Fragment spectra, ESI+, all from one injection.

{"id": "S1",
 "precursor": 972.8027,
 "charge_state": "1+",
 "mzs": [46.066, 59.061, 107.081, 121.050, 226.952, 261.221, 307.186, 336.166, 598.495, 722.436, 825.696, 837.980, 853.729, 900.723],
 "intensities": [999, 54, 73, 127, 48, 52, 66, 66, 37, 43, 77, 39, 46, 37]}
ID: Best ion formula, uncertain: C63H106NO6+. A better scan would help confirm this.
Peak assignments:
- 121.050 C4H9O4+
- 261.221 C18H29O+
- 825.696 C53H93O6+ loss of C10H13N
- 853.729 C55H97O6+ loss of C8H9N

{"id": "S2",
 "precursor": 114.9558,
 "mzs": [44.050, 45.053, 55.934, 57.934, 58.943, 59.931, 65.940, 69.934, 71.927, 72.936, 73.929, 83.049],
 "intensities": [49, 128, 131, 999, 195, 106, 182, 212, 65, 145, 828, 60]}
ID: Reads as inorganic or metal-containing ion.

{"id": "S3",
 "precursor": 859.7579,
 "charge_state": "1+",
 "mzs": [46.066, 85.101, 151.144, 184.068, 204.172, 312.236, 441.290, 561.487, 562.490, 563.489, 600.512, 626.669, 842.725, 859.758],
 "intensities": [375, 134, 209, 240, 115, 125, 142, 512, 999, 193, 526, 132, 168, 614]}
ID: Best ion formula, uncertain: C54H100NO6+. Class: Glycerolipids. The selected precursor is its M+1 isotope peak.

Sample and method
Organism: Homo sapiens
Instrument: 6545 Q-TOF LC/MS
Title: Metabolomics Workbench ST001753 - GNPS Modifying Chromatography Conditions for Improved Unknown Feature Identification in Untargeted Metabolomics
